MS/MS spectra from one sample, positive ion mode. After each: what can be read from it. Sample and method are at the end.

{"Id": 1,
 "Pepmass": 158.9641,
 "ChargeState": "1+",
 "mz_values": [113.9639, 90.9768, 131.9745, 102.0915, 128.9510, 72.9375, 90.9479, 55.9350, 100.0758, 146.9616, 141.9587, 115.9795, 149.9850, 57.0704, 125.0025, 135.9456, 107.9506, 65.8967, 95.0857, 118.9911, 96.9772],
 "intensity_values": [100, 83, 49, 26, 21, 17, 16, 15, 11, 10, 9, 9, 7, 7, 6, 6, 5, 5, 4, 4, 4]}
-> Reads as inorganic or metal-containing ion. Confidence 0.80. Observed at 4.5 min.

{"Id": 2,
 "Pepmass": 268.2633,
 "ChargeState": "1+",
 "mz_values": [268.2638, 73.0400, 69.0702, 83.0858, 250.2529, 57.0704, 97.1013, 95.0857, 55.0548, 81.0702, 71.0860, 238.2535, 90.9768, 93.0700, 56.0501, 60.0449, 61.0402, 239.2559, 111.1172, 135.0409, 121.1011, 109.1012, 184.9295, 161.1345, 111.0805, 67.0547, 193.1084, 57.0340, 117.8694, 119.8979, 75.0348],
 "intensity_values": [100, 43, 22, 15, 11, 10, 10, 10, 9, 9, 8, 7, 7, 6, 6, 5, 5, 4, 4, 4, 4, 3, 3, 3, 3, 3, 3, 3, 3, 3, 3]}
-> Best ion formula, uncertain: C17H34NO+. This ion alone may not settle the call. Confidence 0.52. Observed at 4.5 min.
Peaks:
  55.0548: C4H7+
  56.0501: C3H6N+
  57.0340: C3H5O+
  57.0704: C4H9+
  60.0449: C2H6NO+
  67.0547: C5H7+
  69.0702: C5H9+ (C12H25NO lost)
  71.0860: C5H11+ (C12H23NO lost)
  81.0702: C6H9+ (C11H25NO lost)
  83.0858: C6H11+ (C11H23NO lost)
  93.0700: C7H9+ (C10H25NO lost)
  95.0857: C7H11+ (C10H23NO lost)
  97.1013: C7H13+ (C10H21NO lost)
  109.1012: C8H13+ (C9H21NO lost)
  111.0805: C7H11O+ (C10H23N lost)
  111.1172: C8H15+ (C9H19NO lost)
  121.1011: C9H13+ (C8H21NO lost)
  238.2535: C16H32N+ (CH2O lost)
  250.2529: C17H32N+ (H2O lost)
  268.2638: precursor

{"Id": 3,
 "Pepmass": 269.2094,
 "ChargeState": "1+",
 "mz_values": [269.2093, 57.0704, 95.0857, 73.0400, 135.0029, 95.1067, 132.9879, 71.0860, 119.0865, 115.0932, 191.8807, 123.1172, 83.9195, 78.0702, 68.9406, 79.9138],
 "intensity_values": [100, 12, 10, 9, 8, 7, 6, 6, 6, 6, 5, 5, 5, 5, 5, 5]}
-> The ion is C14H30NaO3+. This ion alone may not settle the call. Observed at 5.2 min.

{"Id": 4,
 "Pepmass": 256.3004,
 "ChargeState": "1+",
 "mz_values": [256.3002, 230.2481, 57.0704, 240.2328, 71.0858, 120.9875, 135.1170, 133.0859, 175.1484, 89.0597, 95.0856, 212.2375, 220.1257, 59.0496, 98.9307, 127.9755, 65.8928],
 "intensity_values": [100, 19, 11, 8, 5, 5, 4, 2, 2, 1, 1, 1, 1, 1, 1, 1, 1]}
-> Best ion formula, uncertain: C17H38N+. Observed at 5.3 min.

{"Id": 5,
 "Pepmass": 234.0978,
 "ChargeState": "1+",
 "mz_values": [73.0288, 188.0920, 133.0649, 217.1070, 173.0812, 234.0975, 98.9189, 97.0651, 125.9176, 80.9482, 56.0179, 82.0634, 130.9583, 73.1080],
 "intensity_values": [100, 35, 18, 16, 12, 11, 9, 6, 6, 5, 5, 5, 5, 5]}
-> The ion is C9H16NO6+. A better scan would help confirm this. Confidence 0.95. Observed at 5.4 min.
Candidates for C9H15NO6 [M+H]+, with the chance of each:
  2-[bis(2-formyloxyethyl)amino]ethyl formate, O=COCCN(CCOC=O)CCOC=O, p=0.15
  2-[(1-carboxy-2-methylpropyl)amino]butanedioic acid, CC(C)C(NC(CC(=O)O)C(=O)O)C(=O)O, p=0.04
  2-[[(1S)-1-carboxyethyl]amino]hexanedioic acid, CC(NC(CCCC(=O)O)C(=O)O)C(=O)O, p=0.03
  something else, p=0.78
Peaks:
  73.0288: C3H5O2+ (C6H11NO4 lost)
  97.0651: C6H9O+ (C3H7NO5 lost)
  173.0812: C8H13O4+ (CH3NO2 lost)
  188.0920: C8H14NO4+ (CH2O2 lost)
  234.0975: precursor

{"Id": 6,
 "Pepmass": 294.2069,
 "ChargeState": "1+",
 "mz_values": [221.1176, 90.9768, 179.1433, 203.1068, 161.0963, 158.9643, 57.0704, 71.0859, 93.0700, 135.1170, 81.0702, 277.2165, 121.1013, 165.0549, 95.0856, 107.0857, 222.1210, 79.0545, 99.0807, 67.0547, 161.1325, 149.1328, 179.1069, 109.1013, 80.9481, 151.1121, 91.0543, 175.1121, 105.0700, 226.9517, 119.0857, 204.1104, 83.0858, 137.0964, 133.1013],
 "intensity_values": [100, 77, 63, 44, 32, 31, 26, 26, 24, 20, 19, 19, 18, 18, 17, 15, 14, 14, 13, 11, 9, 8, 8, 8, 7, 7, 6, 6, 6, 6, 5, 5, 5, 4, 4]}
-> Ion C17H28NO3+, likely [M+NH4]+ of C17H24O3; structure open. Confidence 0.81. Observed at 5.4 min.
Peaks:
  57.0704: C4H9+
  67.0547: C5H7+
  71.0859: C5H11+
  79.0545: C6H7+
  81.0702: C6H9+
  83.0858: C6H11+
  91.0543: C7H7+
  93.0700: C7H9+
  95.0856: C7H11+ (C10H17NO3 lost)
  99.0807: C6H11O+ (C11H17NO2 lost)
  105.0700: C8H9+ (C9H19NO3 lost)
  107.0857: C8H11+ (C9H17NO3 lost)
  109.1013: C8H13+ (C9H15NO3 lost)
  119.0857: C9H11+ (C8H17NO3 lost)
  121.1013: C9H13+ (C8H15NO3 lost)
  133.1013: C10H13+ (C7H15NO3 lost)
  135.1170: C10H15+ (C7H13NO3 lost)
  137.0964: C9H13O+ (C8H15NO2 lost)
  149.1328: C11H17+ (C6H11NO3 lost)
  151.1121: C10H15O+ (C7H13NO2 lost)
  161.0963: C11H13O+ (C6H15NO2 lost)
  161.1325: C12H17+ (C5H11NO3 lost)
  165.0549: C9H9O3+ (C8H19N lost)
  175.1121: C12H15O+ (C5H13NO2 lost)
  179.1069: C11H15O2+ (C6H13NO lost)
  179.1433: C12H19O+ (C5H9NO2 lost)
  221.1176: C13H17O3+ (C4H11N lost)

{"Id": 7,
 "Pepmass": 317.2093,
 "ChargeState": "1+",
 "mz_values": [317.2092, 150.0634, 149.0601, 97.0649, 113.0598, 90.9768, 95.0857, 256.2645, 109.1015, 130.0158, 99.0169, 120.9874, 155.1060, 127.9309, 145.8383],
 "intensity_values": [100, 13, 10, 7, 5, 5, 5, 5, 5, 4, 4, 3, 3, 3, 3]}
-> The ion is C18H30NaO3+. This ion alone may not settle the call. Observed at 5.4 min.

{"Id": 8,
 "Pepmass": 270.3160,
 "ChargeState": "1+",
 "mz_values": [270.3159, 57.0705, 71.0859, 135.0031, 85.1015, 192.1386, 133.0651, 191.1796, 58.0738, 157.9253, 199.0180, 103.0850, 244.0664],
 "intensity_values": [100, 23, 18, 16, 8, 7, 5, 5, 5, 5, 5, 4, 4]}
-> The ion is C18H40N+. A better scan would help confirm this. Observed at 5.7 min.

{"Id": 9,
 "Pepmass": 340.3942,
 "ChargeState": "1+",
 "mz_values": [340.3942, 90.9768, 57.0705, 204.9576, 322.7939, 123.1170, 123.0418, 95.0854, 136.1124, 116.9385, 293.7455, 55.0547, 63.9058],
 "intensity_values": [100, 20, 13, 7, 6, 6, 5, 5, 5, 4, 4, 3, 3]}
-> Fragments with one fitting formula: 136.1124 C9H14N+, 123.1170 C9H15+, 95.0854 C7H11+, 55.0547 C4H7+. Observed at 5.8 min.

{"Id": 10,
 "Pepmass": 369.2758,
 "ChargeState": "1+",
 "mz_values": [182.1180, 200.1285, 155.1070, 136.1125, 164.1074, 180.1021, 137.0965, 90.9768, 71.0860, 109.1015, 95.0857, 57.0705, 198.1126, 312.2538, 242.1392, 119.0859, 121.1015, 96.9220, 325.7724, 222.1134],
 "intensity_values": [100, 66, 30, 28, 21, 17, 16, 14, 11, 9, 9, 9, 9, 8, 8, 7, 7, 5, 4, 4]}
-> Best ion formula, uncertain: C20H37N2O4+. Confidence 0.54. Observed at 6.0 min.
Peaks:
  57.0705: C4H9+
  71.0860: C5H11+
  95.0857: C7H11+
  109.1015: C8H13+
  119.0859: C9H11+
  121.1015: C9H13+
  136.1125: C9H14N+
  137.0965: C9H13O+
  155.1070: C9H15O2+
  164.1074: C10H14NO+
  180.1021: C10H14NO2+ (C10H23NO2 lost)
  182.1180: C10H16NO2+ (C10H21NO2 lost)
  198.1126: C10H16NO3+ (C10H21NO lost)
  200.1285: C10H18NO3+ (C10H19NO lost)
  242.1392: C12H20NO4+ (C8H17N lost)
  312.2538: C18H34NO3+ (C2H3NO lost)

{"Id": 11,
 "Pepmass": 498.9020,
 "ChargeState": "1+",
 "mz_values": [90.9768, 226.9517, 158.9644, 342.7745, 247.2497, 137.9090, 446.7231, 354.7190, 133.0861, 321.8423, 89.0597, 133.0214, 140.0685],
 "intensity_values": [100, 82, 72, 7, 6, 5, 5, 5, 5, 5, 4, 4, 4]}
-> Reads as salt cluster ion (C7H3O10F6Na6+). Confidence 0.96. Observed at 6.1 min.

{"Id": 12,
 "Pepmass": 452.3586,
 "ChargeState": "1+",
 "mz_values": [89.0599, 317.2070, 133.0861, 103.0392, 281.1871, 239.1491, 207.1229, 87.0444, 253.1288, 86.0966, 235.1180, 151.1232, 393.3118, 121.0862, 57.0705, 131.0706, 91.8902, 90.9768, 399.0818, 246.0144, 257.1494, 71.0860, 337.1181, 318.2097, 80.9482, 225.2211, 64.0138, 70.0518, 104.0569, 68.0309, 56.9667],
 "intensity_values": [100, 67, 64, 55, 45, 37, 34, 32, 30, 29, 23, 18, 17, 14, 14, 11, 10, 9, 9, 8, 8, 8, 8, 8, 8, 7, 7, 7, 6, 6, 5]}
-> Best ion formula, uncertain: C23H50NO7+. Confidence 0.78. Observed at 6.1 min.
Peaks:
  57.0705: C4H9+
  71.0860: C5H11+
  87.0444: C4H7O2+
  89.0599: C4H9O2+
  103.0392: C4H7O3+
  121.0862: C5H13O3+
  131.0706: C6H11O3+
  133.0861: C6H13O3+
  207.1229: C9H19O5+
  225.2211: C15H29O+
  235.1180: C10H19O6+
  239.1491: C10H23O6+
  253.1288: C10H21O7+ (C13H29N lost)

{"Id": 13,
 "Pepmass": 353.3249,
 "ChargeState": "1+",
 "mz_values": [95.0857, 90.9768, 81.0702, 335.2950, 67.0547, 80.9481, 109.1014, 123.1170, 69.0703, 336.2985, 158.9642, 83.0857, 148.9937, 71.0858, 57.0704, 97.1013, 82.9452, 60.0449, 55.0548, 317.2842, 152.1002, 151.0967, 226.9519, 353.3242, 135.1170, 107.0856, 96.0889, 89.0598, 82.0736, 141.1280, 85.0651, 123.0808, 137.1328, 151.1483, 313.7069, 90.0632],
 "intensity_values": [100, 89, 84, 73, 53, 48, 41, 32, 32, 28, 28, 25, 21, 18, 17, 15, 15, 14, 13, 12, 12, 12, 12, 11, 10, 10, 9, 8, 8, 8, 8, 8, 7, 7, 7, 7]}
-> Tentatively the lipid NAE 20:2 (C22H41NO2, [M+H]+). What was isolated is the M+1 isotope of that ion. Confidence 0.53. Observed at 6.2 min.

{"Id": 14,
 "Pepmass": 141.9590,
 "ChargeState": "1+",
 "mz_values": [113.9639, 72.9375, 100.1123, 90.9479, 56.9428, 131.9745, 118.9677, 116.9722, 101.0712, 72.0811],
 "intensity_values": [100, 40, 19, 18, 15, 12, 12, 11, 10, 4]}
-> Reads as inorganic or metal-containing ion. Confidence 0.80. Observed at 6.2 min.

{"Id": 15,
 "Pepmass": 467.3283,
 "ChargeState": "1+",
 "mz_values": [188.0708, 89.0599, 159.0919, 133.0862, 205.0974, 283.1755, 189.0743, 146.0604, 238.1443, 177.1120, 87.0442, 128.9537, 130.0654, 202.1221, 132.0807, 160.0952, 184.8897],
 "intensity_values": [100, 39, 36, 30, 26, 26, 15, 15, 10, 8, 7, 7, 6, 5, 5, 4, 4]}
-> Tentatively the lipid FA 18:2 amide of tryptophan (C29H42N2O3, [M+H]+). Confidence 0.63. Observed at 6.3 min.
Peaks:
  87.0442: C4H7O2+
  130.0654: C9H8N+
  132.0807: C9H10N+
  146.0604: C9H8NO+
  159.0919: C10H11N2+
  188.0708: C11H10NO2+
  202.1221: C13H16NO+
  205.0974: C11H13N2O2+
  238.1443: C13H20NO3+

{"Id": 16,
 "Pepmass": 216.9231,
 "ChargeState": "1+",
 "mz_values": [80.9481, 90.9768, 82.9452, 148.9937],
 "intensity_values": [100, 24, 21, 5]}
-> Reads as salt cluster ion (C2O2ClF3Na3+). Confidence 0.97. Observed at 6.4 min.

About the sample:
Sample origin: Mus musculus
Instrument: Q Exactive
Method: C18 positive mode DDA Q Exactive
Material: feces
Title: Maternal Infant Mouse Antibiotics
Tags: antibiotics, milk
